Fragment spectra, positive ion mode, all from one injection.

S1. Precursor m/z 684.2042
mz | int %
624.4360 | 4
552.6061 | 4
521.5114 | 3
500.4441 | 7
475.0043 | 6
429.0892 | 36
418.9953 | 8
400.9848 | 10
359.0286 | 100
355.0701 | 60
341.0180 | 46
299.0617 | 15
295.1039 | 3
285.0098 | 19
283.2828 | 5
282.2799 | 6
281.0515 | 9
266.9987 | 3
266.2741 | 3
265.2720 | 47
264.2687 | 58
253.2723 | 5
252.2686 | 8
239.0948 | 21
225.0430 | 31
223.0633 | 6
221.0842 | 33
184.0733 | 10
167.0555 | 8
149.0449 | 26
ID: Reads as siloxane background ion. Observed at 2464 s.

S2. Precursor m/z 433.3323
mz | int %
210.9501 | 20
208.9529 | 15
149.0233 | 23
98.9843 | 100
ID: Best ion formula, uncertain: C27H45O4+. Much of the strong signal is not assigned to this ion. Observed at 2466 s.

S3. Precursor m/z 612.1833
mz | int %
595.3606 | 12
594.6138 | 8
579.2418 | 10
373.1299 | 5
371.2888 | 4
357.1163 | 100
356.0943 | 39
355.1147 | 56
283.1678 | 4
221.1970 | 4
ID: Candidate ion formulas, none certain: C29H30N3O12+ (63% of fragment height). Observed at 2479 s.

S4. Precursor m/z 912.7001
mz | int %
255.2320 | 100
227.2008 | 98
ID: C48H98NO14+; most likely C48H94O14 as [M+NH4]+. No structure assigned. This scan alone may not settle the call. Observed at 2498 s.
Chance of each structure for C48H94O14 [M+NH4]+: CCCCCCCCCCCCCC(=O)OCCOCCOCCOCCOCCOCCOCCOCCOCCOCCOCCOC(=O)CCCCCCCCCCC (in silico), p=0.19; not listed, p=0.81
Peaks: m/z 227.2008 C14H27O2+; m/z 255.2320 C16H31O2+

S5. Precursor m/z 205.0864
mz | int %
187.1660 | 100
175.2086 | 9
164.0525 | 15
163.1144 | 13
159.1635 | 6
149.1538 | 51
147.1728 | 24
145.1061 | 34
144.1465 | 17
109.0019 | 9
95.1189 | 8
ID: Composition C12H13O3+; not identified further. This scan alone may not settle the call. Much of the strong signal is not assigned to this ion. Observed at 2503 s.

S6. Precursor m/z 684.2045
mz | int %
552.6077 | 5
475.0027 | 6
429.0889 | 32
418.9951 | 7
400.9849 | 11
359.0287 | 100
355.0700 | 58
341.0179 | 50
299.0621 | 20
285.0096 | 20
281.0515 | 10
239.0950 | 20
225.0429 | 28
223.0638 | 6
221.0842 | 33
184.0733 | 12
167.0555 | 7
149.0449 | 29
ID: Reads as siloxane background ion. Observed at 2520 s.

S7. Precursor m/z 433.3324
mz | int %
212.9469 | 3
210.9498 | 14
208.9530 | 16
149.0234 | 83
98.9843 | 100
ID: Best ion formula, uncertain: C27H45O4+. Much of the strong signal is not assigned to this ion. Observed at 2526 s.

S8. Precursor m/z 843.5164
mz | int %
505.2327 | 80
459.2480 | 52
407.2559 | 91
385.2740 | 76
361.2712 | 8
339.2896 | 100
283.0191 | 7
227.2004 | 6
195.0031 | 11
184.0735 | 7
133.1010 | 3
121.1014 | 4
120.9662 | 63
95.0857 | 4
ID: C46H77NaO10P+; most likely C46H77O10P as [M+Na]+. No structure assigned. Class: Glycerophospholipids. Observed at 2548 s.
Peaks: m/z 95.0857 C7H11+; m/z 195.0031 C3H9NaO6P+; m/z 227.2004 C14H27O2+; m/z 283.0191 C6H13NaO9P+; m/z 339.2896 C21H39O3+; m/z 361.2712 C21H38NaO3+

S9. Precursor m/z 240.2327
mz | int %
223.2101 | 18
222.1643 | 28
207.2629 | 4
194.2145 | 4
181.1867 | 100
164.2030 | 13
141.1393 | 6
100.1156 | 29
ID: Best ion formula, uncertain: C15H30NO+. This scan alone may not settle the call. Much of the strong signal is not assigned to this ion. Observed at 2551 s.

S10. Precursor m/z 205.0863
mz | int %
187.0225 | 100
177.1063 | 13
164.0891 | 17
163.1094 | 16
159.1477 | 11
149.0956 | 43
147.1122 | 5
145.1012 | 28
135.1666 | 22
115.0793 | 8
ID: Composition C12H13O3+; not identified further. This scan alone may not settle the call. Much of the strong signal is not assigned to this ion. Observed at 2564 s.

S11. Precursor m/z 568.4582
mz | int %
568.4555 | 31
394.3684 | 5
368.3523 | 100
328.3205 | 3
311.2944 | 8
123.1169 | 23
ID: C33H62NO6+; most likely C33H61NO6 as [M+H]+. No structure assigned. Observed at 2565 s.
Chance of each structure for C33H61NO6 [M+H]+: CCCCCCCCCCCCCCCCCC(=O)OCCN1C(C)(C)CC(OC(=O)CCC(=O)O)CC1(C)C (in silico), p=0.21; not listed, p=0.79
Peaks: m/z 123.1169 C9H15+; m/z 311.2944 C20H39O2+; m/z 368.3523 C23H46NO2+; m/z 394.3684 C25H48NO2+; m/z 568.4555 C33H62NO6+ precursor

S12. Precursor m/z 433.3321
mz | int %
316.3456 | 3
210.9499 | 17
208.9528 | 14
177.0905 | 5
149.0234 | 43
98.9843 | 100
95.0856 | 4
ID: Best ion formula, uncertain: C27H45O4+. Much of the strong signal is not assigned to this ion. Observed at 2588 s.

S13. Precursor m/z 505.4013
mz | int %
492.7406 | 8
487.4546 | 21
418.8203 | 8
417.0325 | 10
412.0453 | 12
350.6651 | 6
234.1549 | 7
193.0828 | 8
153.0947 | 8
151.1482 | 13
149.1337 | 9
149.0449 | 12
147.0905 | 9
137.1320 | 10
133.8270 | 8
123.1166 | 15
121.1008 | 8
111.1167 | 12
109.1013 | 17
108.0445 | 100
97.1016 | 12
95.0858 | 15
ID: By mass alone: 151.1482 C11H19+, 137.1320 C10H17+, 123.1166 C9H15+, 121.1008 C9H13+, 111.1167 C8H15+, 109.1013 C8H13+, 97.1016 C7H13+, 95.0858 C7H11+. Observed at 2611 s.

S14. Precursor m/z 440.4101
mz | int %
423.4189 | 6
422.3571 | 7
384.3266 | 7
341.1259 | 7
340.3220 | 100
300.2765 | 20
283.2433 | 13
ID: Best ion formula, uncertain: C27H54NO3+. Observed at 2623 s.
Peaks: m/z 340.3220 C21H42NO2+

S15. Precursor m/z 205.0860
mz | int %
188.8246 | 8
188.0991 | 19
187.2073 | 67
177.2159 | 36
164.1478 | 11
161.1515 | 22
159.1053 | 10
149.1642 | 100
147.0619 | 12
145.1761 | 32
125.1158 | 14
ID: Best ion formula, uncertain: C12H13O3+. This scan alone may not settle the call. Much of the strong signal is not assigned to this ion. Observed at 2625 s.

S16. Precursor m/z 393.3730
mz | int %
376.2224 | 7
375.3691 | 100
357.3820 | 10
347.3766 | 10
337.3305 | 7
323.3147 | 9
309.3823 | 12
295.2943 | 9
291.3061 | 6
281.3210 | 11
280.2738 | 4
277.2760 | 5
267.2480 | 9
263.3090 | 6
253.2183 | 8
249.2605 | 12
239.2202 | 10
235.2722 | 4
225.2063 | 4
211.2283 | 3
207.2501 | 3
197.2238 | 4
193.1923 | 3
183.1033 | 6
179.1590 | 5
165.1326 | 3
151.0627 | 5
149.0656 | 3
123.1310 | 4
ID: Best ion formula, uncertain: C26H49O2+. Much of the strong signal is not assigned to this ion. Observed at 2630 s.

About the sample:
Organism: Homo sapiens
Instrument: LTQ Orbitrap Velos
Treatment: icMERS-CoV infection
Method: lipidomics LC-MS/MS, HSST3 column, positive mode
Material: primary lung fibroblasts
Time: 0 h
Data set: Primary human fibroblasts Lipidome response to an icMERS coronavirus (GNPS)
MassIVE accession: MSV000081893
